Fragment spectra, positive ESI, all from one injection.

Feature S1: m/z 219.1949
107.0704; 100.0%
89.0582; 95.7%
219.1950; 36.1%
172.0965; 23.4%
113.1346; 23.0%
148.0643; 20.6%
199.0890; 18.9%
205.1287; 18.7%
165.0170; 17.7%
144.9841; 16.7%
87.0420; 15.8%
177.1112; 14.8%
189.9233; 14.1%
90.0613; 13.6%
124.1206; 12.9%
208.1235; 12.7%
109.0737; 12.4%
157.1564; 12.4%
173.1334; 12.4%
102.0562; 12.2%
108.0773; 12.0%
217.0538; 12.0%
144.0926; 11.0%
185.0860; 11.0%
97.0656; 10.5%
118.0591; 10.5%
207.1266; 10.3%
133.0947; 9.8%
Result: Tentative composition C12H27O3+. Some main peaks are unassigned, so the spectrum may be mixed. Retention time: 319 s.

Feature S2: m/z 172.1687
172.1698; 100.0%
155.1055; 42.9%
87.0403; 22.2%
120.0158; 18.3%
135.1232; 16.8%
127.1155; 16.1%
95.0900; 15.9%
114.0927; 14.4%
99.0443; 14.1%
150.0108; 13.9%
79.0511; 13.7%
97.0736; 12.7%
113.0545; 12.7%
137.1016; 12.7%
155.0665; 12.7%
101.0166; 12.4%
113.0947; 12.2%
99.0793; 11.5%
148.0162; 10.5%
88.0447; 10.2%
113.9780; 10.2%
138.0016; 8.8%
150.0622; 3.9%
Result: Tentative composition C10H22NO+. A better scan would help confirm this. Some main peaks are unassigned, so the spectrum may be mixed. Retention time: 306 s.

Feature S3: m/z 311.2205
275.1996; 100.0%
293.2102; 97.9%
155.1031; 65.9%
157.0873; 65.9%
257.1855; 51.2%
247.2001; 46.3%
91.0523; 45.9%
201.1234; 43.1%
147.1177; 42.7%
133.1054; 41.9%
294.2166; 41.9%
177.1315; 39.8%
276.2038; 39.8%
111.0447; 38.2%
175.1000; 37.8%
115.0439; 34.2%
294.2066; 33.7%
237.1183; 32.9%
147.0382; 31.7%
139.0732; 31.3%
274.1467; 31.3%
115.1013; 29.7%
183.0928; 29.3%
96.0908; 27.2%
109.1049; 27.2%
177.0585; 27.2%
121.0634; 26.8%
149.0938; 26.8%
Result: Tentative composition C18H31O4+. A better scan would help confirm this. Some main peaks are unassigned, so the spectrum may be mixed. Retention time: 314 s.

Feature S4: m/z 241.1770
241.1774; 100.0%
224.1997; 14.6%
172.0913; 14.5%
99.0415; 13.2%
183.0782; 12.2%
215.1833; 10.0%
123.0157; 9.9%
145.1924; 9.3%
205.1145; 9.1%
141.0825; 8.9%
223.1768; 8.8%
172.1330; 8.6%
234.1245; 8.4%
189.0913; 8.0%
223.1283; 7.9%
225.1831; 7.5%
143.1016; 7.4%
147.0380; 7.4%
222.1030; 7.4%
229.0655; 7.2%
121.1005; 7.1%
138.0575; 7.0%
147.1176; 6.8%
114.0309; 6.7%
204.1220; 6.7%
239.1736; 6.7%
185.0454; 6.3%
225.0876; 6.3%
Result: Tentative composition C12H26NaO3+. A better scan would help confirm this. Retention time: 317 s.

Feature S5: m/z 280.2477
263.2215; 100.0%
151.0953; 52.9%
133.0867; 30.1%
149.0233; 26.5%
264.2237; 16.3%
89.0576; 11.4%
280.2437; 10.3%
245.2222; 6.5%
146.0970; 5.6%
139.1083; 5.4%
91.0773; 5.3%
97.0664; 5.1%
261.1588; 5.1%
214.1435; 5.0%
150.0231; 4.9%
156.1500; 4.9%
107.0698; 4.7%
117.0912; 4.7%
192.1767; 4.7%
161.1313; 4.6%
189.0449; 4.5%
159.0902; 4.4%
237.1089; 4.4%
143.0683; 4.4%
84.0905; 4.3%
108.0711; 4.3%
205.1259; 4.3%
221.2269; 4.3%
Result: Neutral losses: NH3 to 263.2215. No formula scored well. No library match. Retention time: 320 s.

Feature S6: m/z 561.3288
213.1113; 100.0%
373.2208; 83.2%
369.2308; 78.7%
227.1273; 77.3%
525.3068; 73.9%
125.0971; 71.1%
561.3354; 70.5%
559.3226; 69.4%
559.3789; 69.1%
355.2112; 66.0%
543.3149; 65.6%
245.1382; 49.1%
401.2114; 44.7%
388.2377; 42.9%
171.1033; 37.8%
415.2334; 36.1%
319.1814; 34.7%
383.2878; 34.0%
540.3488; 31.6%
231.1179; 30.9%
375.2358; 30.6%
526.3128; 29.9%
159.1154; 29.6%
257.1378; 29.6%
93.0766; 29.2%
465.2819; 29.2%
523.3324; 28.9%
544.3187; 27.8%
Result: Neutral losses: 2 H2O to 525.3068. By mass alone: 125.0971 C8H13O+. Candidate ion formulas, none certain: C29H45N4O7+ (score 0.12, explains 81%). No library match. Retention time: 313 s.

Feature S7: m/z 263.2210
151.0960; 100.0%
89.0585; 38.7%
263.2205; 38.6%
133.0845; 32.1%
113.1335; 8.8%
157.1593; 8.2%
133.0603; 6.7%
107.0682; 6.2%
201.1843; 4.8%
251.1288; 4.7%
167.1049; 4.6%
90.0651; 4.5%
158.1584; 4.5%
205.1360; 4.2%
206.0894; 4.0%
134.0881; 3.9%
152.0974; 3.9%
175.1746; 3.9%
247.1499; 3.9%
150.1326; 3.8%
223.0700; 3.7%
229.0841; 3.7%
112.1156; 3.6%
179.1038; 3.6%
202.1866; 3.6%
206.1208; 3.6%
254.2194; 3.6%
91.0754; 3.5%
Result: Ion C14H31O4+, likely [M+H]+ of C14H30O4; structure open. A better scan would help confirm this. Confidence 0.85. Retention time: 320 s.
Candidates for C14H30O4 [M+H]+, with the chance of each: 2-[2-(2-octoxyethoxy)ethoxy]ethanol, CCCCCCCCOCCOCCOCCO 0.36 | 2-[2-[2-(2-ethylhexoxy)ethoxy]ethoxy]ethanol, CCCCC(CC)COCCOCCOCCO 0.03 | not listed 0.61
Fragment ions: 263.2205 precursor | 201.1843 C12H25O2+ loss of C2H6O2 | 157.1593 C10H21O+ loss of C4H10O3 | 151.0960 C6H15O4+ loss of C8H16 | 113.1335 C8H17+ loss of C6H14O4

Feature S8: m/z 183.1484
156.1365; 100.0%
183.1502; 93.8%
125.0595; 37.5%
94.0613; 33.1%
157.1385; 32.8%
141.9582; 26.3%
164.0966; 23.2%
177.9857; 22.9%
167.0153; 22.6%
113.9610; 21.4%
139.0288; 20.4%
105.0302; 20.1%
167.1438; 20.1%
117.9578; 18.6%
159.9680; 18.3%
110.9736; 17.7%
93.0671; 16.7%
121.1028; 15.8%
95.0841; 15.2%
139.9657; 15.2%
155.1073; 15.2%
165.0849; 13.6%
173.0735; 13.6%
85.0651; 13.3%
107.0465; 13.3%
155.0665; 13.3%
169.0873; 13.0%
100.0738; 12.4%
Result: Tentative composition C10H19N2O+. A better scan would help confirm this. Some main peaks are unassigned, so the spectrum may be mixed. Retention time: 306 s.

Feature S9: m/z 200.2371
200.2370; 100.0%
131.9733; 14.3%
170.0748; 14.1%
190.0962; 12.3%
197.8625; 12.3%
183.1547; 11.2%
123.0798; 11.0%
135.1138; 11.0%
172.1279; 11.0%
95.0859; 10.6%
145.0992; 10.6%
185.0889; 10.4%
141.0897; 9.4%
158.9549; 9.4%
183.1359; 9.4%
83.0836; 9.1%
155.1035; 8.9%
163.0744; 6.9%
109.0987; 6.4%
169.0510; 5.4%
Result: Tentative composition C13H30N+. A better scan would help confirm this. Retention time: 315 s.

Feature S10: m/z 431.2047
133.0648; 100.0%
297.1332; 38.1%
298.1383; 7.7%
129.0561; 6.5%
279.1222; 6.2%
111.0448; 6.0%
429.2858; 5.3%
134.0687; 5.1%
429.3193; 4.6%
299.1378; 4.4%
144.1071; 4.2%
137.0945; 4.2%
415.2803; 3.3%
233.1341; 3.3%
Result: Tentative composition C24H31O7+. A better scan would help confirm this. Confidence 0.73. Retention time: 313 s.
Fragment ions: 297.1332 C15H21O6+ loss of C9H10O | 279.1222 C15H19O5+ loss of C9H12O2 | 133.0648 C9H9O+ | 111.0448 C6H7O2+

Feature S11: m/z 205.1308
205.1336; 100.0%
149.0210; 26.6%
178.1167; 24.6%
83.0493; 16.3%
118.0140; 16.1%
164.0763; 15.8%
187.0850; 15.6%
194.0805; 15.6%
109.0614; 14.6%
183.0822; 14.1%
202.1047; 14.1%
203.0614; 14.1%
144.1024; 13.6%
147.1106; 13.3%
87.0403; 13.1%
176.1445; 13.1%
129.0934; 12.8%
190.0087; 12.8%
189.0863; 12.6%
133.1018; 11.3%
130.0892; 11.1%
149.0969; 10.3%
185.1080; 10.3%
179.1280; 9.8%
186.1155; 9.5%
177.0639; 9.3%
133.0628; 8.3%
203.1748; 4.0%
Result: By mass alone: 144.1024 C7H14NO2+. No formula scored well. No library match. Retention time: 308 s.

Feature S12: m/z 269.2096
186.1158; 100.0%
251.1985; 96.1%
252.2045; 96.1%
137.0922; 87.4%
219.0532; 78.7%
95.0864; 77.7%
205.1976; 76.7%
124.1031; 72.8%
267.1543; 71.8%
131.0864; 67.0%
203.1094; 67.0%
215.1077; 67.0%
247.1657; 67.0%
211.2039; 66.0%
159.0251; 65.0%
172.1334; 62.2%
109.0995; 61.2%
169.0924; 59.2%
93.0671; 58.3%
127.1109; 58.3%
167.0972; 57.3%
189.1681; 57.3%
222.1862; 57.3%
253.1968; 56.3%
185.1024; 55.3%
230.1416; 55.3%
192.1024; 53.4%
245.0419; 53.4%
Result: Tentative composition C16H29O3+. A better scan would help confirm this. Some main peaks are unassigned, so the spectrum may be mixed. Retention time: 315 s.

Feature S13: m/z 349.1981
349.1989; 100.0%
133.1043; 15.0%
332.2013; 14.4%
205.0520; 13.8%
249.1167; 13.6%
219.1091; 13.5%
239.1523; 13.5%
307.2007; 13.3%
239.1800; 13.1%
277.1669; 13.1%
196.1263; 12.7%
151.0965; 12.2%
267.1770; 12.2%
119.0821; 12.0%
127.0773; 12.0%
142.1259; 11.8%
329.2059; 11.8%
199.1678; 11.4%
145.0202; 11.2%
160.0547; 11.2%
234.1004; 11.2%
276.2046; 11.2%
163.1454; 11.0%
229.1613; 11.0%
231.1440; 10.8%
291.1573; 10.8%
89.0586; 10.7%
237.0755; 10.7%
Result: Tentative composition C18H30NaO5+. This ion alone may not settle the call. Retention time: 304 s.

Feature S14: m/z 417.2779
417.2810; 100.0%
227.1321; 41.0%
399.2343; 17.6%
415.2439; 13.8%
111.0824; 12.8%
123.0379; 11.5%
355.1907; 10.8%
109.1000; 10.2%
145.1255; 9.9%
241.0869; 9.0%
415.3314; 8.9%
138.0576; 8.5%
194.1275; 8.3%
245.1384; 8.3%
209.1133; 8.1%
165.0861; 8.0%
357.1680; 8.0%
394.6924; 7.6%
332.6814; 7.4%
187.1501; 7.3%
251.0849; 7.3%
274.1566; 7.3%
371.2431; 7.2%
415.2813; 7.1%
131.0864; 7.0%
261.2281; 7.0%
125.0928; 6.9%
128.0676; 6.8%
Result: By mass alone: 131.0864 C10H11+. No formula scored well. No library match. Retention time: 311 s.

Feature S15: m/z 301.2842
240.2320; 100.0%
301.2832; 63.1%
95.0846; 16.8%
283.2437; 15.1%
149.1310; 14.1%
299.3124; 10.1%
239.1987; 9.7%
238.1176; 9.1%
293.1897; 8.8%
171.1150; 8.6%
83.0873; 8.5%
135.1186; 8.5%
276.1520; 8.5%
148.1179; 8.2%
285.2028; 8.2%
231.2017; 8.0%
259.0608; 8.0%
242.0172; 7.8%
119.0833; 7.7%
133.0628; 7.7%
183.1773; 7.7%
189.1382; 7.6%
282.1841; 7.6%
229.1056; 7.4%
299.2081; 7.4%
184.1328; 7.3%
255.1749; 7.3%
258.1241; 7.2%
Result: Tentative composition C17H37N2O2+. Confidence 0.76. Retention time: 305 s.
Candidates for C17H36N2O2 [M+H]+, with the chance of each: lauramidopropyl dimethylamine oxide, CCCCCCCCCCCC(=O)NCCC[N+](C)(C)[O-] 0.29 | not listed 0.71
Fragment ions: 301.2832 precursor | 240.2320 C15H30NO+ loss of C2H7NO | 95.0846 C7H11+

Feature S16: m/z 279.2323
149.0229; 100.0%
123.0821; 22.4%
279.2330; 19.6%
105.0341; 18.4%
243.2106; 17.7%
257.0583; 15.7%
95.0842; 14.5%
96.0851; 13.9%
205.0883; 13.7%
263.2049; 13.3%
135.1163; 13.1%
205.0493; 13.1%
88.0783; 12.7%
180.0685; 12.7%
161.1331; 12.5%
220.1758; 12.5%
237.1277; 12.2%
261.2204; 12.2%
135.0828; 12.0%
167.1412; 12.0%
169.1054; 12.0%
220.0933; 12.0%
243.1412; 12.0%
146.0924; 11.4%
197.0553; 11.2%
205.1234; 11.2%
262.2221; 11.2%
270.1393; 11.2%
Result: Tentative composition C18H31O2+. Some main peaks are unassigned, so the spectrum may be mixed. Retention time: 308 s.

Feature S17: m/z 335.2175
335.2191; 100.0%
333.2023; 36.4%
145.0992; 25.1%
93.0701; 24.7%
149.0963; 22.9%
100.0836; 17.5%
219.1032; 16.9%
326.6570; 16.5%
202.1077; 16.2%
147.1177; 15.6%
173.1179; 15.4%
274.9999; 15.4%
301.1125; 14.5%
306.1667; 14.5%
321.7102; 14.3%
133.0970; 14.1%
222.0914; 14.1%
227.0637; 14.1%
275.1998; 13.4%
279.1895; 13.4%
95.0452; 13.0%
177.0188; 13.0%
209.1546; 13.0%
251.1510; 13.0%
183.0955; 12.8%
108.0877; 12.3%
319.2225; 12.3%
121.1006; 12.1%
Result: Tentative composition C18H32NaO4+. A better scan would help confirm this. Retention time: 311 s.

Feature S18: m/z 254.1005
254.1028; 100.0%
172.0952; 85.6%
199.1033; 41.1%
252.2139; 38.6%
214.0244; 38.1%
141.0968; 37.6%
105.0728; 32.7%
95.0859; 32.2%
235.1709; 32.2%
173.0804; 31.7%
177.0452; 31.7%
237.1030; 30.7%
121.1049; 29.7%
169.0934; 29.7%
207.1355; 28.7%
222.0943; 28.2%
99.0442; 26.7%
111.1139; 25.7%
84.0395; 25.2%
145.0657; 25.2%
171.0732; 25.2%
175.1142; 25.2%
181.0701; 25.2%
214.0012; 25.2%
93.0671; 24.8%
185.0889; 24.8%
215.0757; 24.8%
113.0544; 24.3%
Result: By mass alone: 95.0859 C7H11+. No formula scored well. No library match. Retention time: 315 s.

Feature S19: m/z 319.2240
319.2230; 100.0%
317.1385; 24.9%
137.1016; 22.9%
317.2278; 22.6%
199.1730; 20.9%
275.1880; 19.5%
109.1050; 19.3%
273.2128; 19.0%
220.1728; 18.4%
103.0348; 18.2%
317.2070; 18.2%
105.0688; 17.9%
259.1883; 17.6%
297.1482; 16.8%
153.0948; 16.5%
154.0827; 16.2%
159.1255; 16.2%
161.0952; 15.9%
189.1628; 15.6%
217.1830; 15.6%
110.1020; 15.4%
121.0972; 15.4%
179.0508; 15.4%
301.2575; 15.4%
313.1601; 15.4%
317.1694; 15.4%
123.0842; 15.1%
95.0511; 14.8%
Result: Ion formula C18H32NaO3+; adduct and structure open. This ion alone may not settle the call. Some main peaks are unassigned, so the spectrum may be mixed. Retention time: 309 s.

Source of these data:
Listed for the study as a whole: Homo sapiens, environmental samples
MS platform: maXis
Preparation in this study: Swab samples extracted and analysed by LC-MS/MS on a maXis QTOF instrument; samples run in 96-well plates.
Study design: Untargeted MS/MS of swabs from human skin (hand) and from surfaces in their homes (walls and floors of living room, bedroom, kitchen, bathroom) in Amazon cities. The design allows comparing body skin with house surfaces and surfaces between rooms and cities.
Material: house wall surface
Data set: Amazon skin and environmental samples
